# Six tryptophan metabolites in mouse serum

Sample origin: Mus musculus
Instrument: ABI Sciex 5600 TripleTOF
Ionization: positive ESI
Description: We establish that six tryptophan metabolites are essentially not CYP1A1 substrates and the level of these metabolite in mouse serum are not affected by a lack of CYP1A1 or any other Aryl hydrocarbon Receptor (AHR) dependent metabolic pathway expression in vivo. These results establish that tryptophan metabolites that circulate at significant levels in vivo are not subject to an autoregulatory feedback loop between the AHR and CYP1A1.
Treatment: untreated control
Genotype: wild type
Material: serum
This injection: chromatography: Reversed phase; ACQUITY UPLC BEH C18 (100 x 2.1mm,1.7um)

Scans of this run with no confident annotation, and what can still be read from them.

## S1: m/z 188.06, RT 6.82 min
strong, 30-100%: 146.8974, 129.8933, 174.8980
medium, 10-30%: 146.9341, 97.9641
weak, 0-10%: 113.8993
Likely inorganic or metal-containing ion.

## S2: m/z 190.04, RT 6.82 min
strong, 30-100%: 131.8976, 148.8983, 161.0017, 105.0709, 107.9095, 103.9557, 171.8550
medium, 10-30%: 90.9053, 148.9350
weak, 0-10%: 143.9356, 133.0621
Likely inorganic or metal-containing ion. This scan alone may not settle the call.

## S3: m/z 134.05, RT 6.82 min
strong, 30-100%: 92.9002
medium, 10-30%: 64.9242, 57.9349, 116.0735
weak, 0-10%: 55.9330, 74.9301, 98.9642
Likely inorganic or metal-containing ion. The spectrum may be mixed.

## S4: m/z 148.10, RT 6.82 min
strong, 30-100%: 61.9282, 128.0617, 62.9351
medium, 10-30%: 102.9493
Likely inorganic or metal-containing ion. This scan alone may not settle the call.

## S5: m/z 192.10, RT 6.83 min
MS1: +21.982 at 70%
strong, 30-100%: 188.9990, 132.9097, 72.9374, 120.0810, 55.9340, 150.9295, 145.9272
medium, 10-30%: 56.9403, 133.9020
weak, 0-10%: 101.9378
Likely inorganic or metal-containing ion. This scan alone may not settle the call.

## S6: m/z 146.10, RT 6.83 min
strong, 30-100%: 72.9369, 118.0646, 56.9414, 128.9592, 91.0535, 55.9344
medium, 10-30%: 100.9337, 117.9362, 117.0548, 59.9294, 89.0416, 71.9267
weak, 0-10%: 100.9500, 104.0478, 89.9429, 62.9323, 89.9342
Likely inorganic or metal-containing ion. This scan alone may not settle the call.

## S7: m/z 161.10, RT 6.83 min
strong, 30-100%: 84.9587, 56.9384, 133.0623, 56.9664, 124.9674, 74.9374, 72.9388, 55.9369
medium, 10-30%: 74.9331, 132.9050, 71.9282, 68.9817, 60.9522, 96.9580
Likely inorganic or metal-containing ion. This scan alone may not settle the call.

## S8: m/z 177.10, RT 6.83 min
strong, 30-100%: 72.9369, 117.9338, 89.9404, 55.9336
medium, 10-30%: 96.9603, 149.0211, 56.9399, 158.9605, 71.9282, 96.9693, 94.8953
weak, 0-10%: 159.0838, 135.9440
Likely inorganic or metal-containing ion.

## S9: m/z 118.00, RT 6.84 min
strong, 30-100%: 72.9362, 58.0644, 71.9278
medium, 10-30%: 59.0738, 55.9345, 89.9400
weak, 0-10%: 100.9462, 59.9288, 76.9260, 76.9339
Likely inorganic or metal-containing ion.

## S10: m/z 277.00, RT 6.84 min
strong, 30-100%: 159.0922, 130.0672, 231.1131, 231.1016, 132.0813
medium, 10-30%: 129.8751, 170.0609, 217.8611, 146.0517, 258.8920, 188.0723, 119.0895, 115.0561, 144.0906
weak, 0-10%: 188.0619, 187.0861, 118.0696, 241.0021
Likely inorganic or metal-containing ion. This scan alone may not settle the call.

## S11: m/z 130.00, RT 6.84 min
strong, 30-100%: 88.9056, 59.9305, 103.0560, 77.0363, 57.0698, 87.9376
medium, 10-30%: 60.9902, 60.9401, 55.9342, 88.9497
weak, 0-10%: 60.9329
Likely inorganic or metal-containing ion.

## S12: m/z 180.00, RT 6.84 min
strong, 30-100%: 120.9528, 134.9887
Likely inorganic or metal-containing ion. This scan alone may not settle the call.

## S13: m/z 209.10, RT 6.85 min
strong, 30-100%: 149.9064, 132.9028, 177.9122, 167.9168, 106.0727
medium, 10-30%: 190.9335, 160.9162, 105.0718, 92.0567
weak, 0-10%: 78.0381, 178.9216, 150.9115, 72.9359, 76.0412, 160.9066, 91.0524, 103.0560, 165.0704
Likely inorganic or metal-containing ion.

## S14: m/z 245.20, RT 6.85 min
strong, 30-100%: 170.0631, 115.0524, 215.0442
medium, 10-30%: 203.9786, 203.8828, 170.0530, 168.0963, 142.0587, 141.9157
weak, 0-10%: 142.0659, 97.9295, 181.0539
Likely inorganic or metal-containing ion. This scan alone may not settle the call.

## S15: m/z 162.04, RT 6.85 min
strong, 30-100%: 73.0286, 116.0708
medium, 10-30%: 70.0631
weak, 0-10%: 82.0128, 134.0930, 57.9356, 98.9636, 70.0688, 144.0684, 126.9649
Unknown.

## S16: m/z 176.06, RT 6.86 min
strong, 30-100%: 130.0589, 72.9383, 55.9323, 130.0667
Likely inorganic or metal-containing ion. This scan alone may not settle the call.

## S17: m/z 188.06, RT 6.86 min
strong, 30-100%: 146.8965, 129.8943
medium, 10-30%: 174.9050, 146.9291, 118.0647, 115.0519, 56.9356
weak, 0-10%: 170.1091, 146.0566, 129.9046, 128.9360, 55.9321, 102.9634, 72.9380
Likely inorganic or metal-containing ion.

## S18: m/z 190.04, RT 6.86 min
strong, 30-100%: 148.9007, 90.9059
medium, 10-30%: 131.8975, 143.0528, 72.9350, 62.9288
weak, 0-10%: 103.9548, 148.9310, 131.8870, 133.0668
Likely inorganic or metal-containing ion. This scan alone may not settle the call.

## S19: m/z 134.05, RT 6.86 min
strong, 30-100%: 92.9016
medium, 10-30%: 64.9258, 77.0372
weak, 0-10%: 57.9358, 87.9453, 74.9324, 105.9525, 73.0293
Likely inorganic or metal-containing ion.

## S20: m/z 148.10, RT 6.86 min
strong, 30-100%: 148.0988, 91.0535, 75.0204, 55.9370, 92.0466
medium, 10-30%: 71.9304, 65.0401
Likely inorganic or metal-containing ion. This scan alone may not settle the call.

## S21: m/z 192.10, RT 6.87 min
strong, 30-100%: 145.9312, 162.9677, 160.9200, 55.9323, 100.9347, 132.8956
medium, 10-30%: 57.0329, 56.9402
Likely inorganic or metal-containing ion. This scan alone may not settle the call.

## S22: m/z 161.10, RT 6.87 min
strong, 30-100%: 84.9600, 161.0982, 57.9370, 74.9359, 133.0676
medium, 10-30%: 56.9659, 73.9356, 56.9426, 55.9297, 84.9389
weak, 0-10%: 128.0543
Likely inorganic or metal-containing ion.

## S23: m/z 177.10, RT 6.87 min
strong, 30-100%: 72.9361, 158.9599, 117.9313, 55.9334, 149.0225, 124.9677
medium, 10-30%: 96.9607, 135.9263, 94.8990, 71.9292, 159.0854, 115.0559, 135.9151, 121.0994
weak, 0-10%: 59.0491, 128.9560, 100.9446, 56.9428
Likely inorganic or metal-containing ion.

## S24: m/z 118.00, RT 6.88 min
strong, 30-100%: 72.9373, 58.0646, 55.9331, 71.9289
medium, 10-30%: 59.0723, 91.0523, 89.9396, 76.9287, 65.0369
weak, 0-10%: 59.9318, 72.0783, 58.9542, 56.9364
Likely inorganic or metal-containing ion.

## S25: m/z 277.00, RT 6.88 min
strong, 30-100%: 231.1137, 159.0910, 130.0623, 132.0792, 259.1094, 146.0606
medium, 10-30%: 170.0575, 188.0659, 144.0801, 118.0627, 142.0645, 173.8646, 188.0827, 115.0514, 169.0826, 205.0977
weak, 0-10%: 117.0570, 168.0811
Likely inorganic or metal-containing ion. This scan alone may not settle the call.
